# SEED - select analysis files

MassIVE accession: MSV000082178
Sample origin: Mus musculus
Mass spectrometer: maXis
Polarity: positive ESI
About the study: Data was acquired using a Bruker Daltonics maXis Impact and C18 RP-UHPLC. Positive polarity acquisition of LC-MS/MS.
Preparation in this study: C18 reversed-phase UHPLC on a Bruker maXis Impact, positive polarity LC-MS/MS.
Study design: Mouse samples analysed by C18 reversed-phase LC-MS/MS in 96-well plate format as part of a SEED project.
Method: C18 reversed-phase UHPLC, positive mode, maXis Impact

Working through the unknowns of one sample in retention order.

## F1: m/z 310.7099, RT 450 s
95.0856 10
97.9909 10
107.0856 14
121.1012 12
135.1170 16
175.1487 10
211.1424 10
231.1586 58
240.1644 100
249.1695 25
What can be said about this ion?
Low-mass fragments fit 107.0856 C8H11+, 95.0856 C7H11+.

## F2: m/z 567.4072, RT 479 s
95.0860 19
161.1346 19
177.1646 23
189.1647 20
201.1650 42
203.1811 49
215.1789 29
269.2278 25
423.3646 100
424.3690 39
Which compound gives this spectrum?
Low-mass fragments fit 95.0860 C7H11+.

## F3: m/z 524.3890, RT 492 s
109.1020 11 C8H13+
135.1177 14 C10H15+
142.0266 100 C2H9NO4P+
147.1177 20 C11H15+
149.1322 14 C11H17+
161.1336 32
175.1493 20
215.1793 14 C16H23+
383.3693 90
384.3724 34
What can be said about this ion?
Ion C30H55NO4P+, likely [M+H]+ of C30H54NO4P; structure open. Likely class: Steroids and steroid derivatives. Confidence 0.79.
Structure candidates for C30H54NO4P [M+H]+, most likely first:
- CC(C)C(C)CCC(C)C1CCC2C3CC=C4CC(OP(=O)(O)OCCN)CCC4(C)C3CCC12C (in silico): 0.15
- something else: 0.85

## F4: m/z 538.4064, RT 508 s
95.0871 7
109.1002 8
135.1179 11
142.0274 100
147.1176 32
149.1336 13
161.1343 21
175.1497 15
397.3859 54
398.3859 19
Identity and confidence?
Neutral losses: C2H8NO4P to 397.3859.

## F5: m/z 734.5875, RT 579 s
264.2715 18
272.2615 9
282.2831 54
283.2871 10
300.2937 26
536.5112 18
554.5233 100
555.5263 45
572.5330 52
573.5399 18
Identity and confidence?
Neutral losses: C6H10O5 to 572.5330, C6H12O6 to 554.5233.

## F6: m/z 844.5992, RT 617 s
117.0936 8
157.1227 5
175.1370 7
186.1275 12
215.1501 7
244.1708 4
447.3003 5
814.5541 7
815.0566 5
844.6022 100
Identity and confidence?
Low-mass fragments fit 157.1227 C9H17O2+.

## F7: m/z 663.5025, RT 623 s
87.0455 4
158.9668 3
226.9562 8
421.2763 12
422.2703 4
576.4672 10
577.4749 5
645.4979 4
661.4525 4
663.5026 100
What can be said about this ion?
Likely inorganic or metal-containing ion. This scan alone may not settle the call. Confidence 0.78.

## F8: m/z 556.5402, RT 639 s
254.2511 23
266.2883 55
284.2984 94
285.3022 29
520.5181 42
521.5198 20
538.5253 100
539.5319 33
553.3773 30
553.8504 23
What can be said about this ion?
Neutral losses: 2 H2O to 520.5181.

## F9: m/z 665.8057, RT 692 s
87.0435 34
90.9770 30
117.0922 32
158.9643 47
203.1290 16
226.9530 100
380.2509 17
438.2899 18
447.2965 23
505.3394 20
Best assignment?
Likely inorganic or metal-containing ion. This scan alone may not settle the call. Confidence 0.78.

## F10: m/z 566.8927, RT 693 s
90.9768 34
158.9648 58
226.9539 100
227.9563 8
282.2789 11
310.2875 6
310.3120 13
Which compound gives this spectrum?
Likely inorganic or metal-containing ion. Confidence 0.80.

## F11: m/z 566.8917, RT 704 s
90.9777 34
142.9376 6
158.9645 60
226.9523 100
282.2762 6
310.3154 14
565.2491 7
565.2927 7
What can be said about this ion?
Likely inorganic or metal-containing ion. Confidence 0.80.

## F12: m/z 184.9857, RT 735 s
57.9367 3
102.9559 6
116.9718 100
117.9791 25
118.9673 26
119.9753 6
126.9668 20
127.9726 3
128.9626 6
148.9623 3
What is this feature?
Likely inorganic or metal-containing ion. Confidence 0.80.

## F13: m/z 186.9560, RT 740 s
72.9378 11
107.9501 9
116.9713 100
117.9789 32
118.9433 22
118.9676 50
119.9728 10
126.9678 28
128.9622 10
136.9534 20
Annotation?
Likely inorganic or metal-containing ion. Confidence 0.80.

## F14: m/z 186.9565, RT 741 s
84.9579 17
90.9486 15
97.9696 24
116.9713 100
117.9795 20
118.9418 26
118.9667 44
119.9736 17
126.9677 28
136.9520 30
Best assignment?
Likely inorganic or metal-containing ion. Confidence 0.80.

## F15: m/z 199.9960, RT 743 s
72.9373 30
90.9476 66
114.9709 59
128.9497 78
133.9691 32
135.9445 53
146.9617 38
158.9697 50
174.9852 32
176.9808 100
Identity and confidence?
Likely inorganic or metal-containing ion. Confidence 0.80.

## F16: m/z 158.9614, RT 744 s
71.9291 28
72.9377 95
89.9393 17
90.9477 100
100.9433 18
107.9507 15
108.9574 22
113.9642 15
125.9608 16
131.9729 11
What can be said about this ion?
Likely inorganic or metal-containing ion. Confidence 0.80.

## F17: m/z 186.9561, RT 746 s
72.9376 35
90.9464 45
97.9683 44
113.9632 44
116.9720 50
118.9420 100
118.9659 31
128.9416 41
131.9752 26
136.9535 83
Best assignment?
Likely inorganic or metal-containing ion. Confidence 0.80.

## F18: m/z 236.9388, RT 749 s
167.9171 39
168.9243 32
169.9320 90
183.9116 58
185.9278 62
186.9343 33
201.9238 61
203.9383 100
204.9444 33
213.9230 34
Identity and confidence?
Likely inorganic or metal-containing ion. Confidence 0.80.
